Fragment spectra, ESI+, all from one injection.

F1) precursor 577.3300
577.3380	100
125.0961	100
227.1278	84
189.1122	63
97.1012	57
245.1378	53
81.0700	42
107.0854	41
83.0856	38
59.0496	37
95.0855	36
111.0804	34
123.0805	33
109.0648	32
Formula candidates: C39H45O4+ (score 0.23, explains 94%). Small ions: 107.0854 C8H11+, 97.1012 C7H13+, 95.0855 C7H11+, 83.0856 C6H11+, 81.0700 C6H9+, 59.0496 C3H7O+. Retention 187 s.

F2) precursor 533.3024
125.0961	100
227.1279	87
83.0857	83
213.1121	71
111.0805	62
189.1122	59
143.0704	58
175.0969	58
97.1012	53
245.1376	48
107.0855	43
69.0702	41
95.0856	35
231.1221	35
Formula candidates: C30H46O6P+ (score 0.30, explains 100%); C29H45N2O5S+ (score 0.11, explains 100%). Small ions: 107.0855 C8H11+, 97.1012 C7H13+, 95.0856 C7H11+, 83.0857 C6H11+, 69.0702 C5H9+. Retention 191 s.

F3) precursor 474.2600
227.1278	100	C12H19O4+
231.1224	94
213.1121	86	C11H17O4+
125.0961	57
163.1117	46	C11H15O+
175.0965	40	C8H15O4+
83.0857	40	C6H11+
439.2308	39
95.0855	38	C7H11+
111.0804	37	C7H11O+
189.1122	36	C9H17O4+
107.0855	35	C8H11+
93.0699	32	C7H9+
99.0440	29	C5H7O2+
Tentative composition C21H42NNaO7P+. This spectrum alone may not be enough to confirm it. Retention 187 s.

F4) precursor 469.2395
469.2405	100	precursor
125.0962	23
97.1012	17	C7H13+
133.1012	12	C10H13+
189.1119	12	C9H17O4+
227.1276	11	C12H19O4+
107.0855	10	C8H11+
95.0856	9	C7H11+
99.0441	8	C5H7O2+
81.0700	7	C6H9+
123.0805	7
161.0962	7	C11H13O+
109.1012	7	C8H13+
93.0699	7	C7H9+
Tentative composition C22H38NaO9+. Retention 191 s.

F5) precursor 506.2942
245.1381	100	C12H21O5+
227.1278	99	C12H19O4+
125.0961	44
189.1120	34	C9H17O4+
121.1011	26
471.2587	26	C24H39O9+ (loss of H2O + NH3)
97.1012	23	C7H13+
301.1637	20	C15H25O6+
163.1117	19	C11H15O+
107.0855	15	C8H11+
139.1116	13	C9H15O+
228.1308	13
135.1167	12	C10H15+
93.0699	11	C7H9+
Tentative composition C24H44NO10+. Retention 181 s.

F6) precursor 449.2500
449.2517	100	precursor
125.0961	26
227.1276	25	C12H19O4+
307.1510	18	C15H24NaO5+ (loss of C8H14O2)
245.1378	17	C12H21O5+
59.0496	15	C3H7O+
189.1122	14	C9H17O4+
107.0855	14	C8H11+
415.2324	12
95.0855	12	C7H11+
99.0440	12	C5H7O2+
97.1011	11	C7H13+
123.0804	11
333.1673	10	C17H26NaO5+ (loss of C6H12O2)
Ion C23H38NaO7+, likely [M+Na]+ of C23H38O7; structure open. Retention 186 s.

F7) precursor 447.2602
241.1433	100	C13H21O4+
227.1278	94	C12H19O4+
125.0961	81
139.1117	65	C9H15O+
203.1276	62	C10H19O4+
97.1012	60	C7H13+
189.1122	60	C9H17O4+
429.2485	59	C22H37O8+ (loss of H2O)
121.1011	53
411.2377	44	C22H35O7+ (loss of 2 H2O)
245.1380	41	C12H21O5+
259.1537	33	C13H23O5+ (loss of C9H16O4)
81.0700	31	C6H9+
107.0855	28	C8H11+
Tentative composition C22H39O9+. Retention 192 s.

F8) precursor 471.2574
227.1278	100	C12H19O4+
125.0961	74
97.1012	61	C7H13+
121.1011	54
163.1118	48	C11H15O+
245.1380	48	C12H21O5+
189.1121	32	C9H17O4+
471.2582	32	precursor
107.0855	30	C8H11+
181.1223	29	C11H17O2+
139.1118	26	C9H15O+
135.1168	26	C10H15+
93.0699	23	C7H9+
191.1066	23	C12H15O2+
Ion C24H39O9+, likely [M+H]+ of C24H38O9; structure open. Retention 183 s.

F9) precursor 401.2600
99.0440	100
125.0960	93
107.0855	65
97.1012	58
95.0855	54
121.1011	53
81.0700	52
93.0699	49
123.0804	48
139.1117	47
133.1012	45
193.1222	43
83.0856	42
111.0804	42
Small ions: 133.1012 C10H13+, 107.0855 C8H11+, 97.1012 C7H13+, 95.0855 C7H11+, 93.0699 C7H9+, 83.0856 C6H11+, 81.0700 C6H9+. Retention 185 s.

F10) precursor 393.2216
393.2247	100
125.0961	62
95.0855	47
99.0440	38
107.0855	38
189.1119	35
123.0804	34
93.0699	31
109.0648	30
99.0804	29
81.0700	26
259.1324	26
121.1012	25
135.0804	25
Formula candidates: C17H33N2O8+ (score 0.14, explains 100%). Small ions: 107.0855 C8H11+, 95.0855 C7H11+, 93.0699 C7H9+, 81.0700 C6H9+. Retention 184 s.

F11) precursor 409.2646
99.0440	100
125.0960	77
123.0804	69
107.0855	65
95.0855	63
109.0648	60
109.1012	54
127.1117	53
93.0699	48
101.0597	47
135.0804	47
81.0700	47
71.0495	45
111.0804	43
Small ions: 109.1012 C8H13+, 107.0855 C8H11+, 95.0855 C7H11+, 93.0699 C7H9+, 81.0700 C6H9+. Retention 190 s.

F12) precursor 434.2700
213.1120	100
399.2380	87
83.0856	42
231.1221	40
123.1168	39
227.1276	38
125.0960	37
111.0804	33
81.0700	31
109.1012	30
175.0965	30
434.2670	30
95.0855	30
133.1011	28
Small ions: 133.1011 C10H13+, 123.1168 C9H15+, 109.1012 C8H13+, 95.0855 C7H11+, 83.0856 C6H11+, 81.0700 C6H9+. Retention 190 s.

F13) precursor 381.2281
381.2260	100	precursor
265.1408	46
125.0961	25
99.0440	25	C5H7O2+
95.0855	22	C7H11+
109.0648	20	C7H9O+
107.0855	19	C8H11+
123.0803	18
137.0961	17	C9H13O+
93.0699	16	C7H9+
81.0700	15	C6H9+
149.0962	15	C10H13O+
119.0855	15	C9H11+
95.0491	15	C6H7O+
Tentative composition C21H33O6+. This scan alone may not settle the call. Retention 182 s.

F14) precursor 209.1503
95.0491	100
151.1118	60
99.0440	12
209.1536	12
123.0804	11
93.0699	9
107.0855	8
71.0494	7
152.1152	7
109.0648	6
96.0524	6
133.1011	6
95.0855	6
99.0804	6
Small ions: 133.1011 C10H13+. Retention 192 s.

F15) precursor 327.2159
149.0597	100	C9H9O2+ (loss of C9H22O3)
99.0440	59	C5H7O2+
59.0496	37	C3H7O+
95.0855	37	C7H11+
291.1943	35	C18H27O3+ (loss of 2 H2O)
125.0961	34
123.0804	31
143.0703	30	C7H11O3+ (loss of C11H20O2)
107.0855	29	C8H11+
81.0700	27	C6H9+
93.0699	27	C7H9+
109.1011	22	C8H13+
121.1011	21
71.0494	21	C4H7O+
Ion C18H31O5+, likely [M+H]+ of C18H30O5; structure open. Retention 182 s.

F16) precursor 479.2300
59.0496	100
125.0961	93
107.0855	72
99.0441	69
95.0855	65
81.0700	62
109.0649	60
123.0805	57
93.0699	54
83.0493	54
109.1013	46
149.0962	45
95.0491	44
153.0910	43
Formula candidates: C25H35O9+ (score 0.12, explains 100%). Small ions: 109.1013 C8H13+, 107.0855 C8H11+, 95.0855 C7H11+, 93.0699 C7H9+, 81.0700 C6H9+, 59.0496 C3H7O+. Retention 190 s.

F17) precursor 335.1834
335.1827	100	precursor
95.0855	10	C7H11+
99.0440	8	C5H7O2+
123.0804	8
125.0961	8
107.0855	8	C8H11+
93.0699	7	C7H9+
81.0700	7	C6H9+
109.0648	7	C7H9O+
85.0649	6	C5H9O+
119.0856	6	C9H11+
111.0804	5	C7H11O+
151.1117	5	C10H15O+ (loss of C7H13NaO4)
121.1012	5
Ion C17H28NaO5+, likely [M+Na]+ of C17H28O5; structure open. Retention 189 s.

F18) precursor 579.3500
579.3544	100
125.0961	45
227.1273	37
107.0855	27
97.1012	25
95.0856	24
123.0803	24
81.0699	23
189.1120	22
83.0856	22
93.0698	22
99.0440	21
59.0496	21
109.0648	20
Formula candidates: C32H51O9+ (score 0.18, explains 100%). Small ions: 107.0855 C8H11+, 97.1012 C7H13+, 95.0856 C7H11+, 93.0698 C7H9+, 83.0856 C6H11+, 81.0699 C6H9+, 59.0496 C3H7O+. Retention 184 s.

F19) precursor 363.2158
125.0961	100
95.0855	90	C7H11+
189.1121	89	C9H17O4+ (loss of C12H14O)
107.0855	72	C8H11+
99.0440	62	C5H7O2+
149.0962	61	C10H13O+
121.1012	61
99.0804	61	C6H11O+
177.0909	61	C11H13O2+ (loss of C10H18O3)
123.0804	54
93.0699	54	C7H9+
81.0700	54	C6H9+
109.0648	53	C7H9O+
135.0803	52
Tentative composition C21H31O5+. Retention 189 s.

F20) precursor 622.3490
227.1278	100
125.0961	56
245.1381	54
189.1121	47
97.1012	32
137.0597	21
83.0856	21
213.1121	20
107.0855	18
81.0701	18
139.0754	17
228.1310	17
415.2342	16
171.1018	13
Small ions: 107.0855 C8H11+, 97.1012 C7H13+, 83.0856 C6H11+, 81.0701 C6H9+. Retention 191 s.

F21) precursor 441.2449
441.2460	100	precursor
125.0961	54
99.0441	49	C5H7O2+
107.0855	45	C8H11+
95.0855	38	C7H11+
109.0648	36	C7H9O+
81.0700	35	C6H9+
153.0911	34	C9H13O2+
123.0804	32
133.1012	32	C10H13+
59.0496	31	C3H7O+
93.0699	30	C7H9+
95.0491	29	C6H7O+
127.0753	27	C7H11O2+
Tentative composition C21H38NaO8+. Another ion of the same compound would help confirm this. Retention 185 s.

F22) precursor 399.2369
99.0440	100	C5H7O2+
83.0856	96	C6H11+
109.1012	89	C8H13+
125.0961	81
123.1168	75	C9H15+
81.0700	74	C6H9+
111.0804	68	C7H11O+
95.0855	66	C7H11+
107.0855	60	C8H11+
399.2383	56	precursor
93.0699	53	C7H9+
133.1012	50	C10H13+
71.0494	48	C4H7O+
123.0804	47
Tentative composition C21H35O7+. Retention 190 s.

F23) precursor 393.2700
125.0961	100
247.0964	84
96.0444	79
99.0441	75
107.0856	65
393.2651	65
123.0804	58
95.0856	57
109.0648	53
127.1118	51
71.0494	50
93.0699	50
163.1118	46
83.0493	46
Small ions: 107.0856 C8H11+, 95.0856 C7H11+, 93.0699 C7H9+. Retention 189 s.

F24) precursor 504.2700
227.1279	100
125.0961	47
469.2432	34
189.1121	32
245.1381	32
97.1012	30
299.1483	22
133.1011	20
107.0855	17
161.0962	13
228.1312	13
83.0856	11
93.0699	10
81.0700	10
Small ions: 133.1011 C10H13+, 107.0855 C8H11+, 97.1012 C7H13+, 93.0699 C7H9+, 83.0856 C6H11+, 81.0700 C6H9+. Retention 190 s.

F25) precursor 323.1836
323.1826	100	precursor
125.0960	58
107.0854	55	C8H11+
153.0910	54	C9H13O2+ (loss of C9H14O3)
109.0647	46	C7H9O+
123.0804	43
81.0700	43	C6H9+
93.0699	40	C7H9+
95.0855	39	C7H11+
305.1735	39	C18H25O4+ (loss of H2O)
135.0803	37
175.1116	34	C12H15O+ (loss of C6H12O4)
287.1633	34	C18H23O3+ (loss of 2 H2O)
99.0440	33	C5H7O2+
Ion formula C18H27O5+; adduct and structure open. This scan alone may not settle the call. Retention 186 s.

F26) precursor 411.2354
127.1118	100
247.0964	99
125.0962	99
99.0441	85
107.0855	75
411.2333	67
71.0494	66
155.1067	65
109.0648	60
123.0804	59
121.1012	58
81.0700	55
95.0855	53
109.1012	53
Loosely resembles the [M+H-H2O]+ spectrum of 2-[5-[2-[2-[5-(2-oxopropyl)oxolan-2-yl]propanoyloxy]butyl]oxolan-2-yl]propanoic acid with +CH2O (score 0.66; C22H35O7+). Formula candidates: C22H35O7+ (score 0.15, explains 94%). Small ions: 109.1012 C8H13+, 107.0855 C8H11+, 95.0855 C7H11+, 81.0700 C6H9+. Retention 190 s.

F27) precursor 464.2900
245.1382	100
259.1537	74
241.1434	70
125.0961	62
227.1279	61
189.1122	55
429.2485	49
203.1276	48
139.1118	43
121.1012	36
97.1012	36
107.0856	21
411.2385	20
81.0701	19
Small ions: 107.0856 C8H11+, 97.1012 C7H13+, 81.0701 C6H9+. Retention 189 s.

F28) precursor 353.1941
209.1172	100	C12H17O3+ (loss of C7H12O3)
353.1938	74	precursor
99.0440	45	C5H7O2+
95.0855	43	C7H11+
123.0803	39
107.0855	33	C8H11+
125.0597	32	C7H9O2+
125.0961	32
93.0699	30	C7H9+
109.0647	29	C7H9O+
81.0700	28	C6H9+
121.1011	28
183.1015	28	C10H15O3+ (loss of C9H14O3)
335.1847	28	C19H27O5+ (loss of H2O)
Ion C19H29O6+, likely [M+H]+ of C19H28O6; structure open. Retention 182 s.

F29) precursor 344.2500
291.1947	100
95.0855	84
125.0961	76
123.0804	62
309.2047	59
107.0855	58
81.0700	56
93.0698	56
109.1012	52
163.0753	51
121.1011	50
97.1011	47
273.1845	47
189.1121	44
Small ions: 109.1012 C8H13+, 107.0855 C8H11+, 97.1011 C7H13+, 95.0855 C7H11+, 93.0698 C7H9+, 81.0700 C6H9+. Retention 187 s.

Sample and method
Organism or sample type: Homo sapiens
Instrument: Q Exactive
Material: oral cavity swab
Method: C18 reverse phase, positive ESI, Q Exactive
Time: day 5
Extract: ethanol-water (9:1)
MassIVE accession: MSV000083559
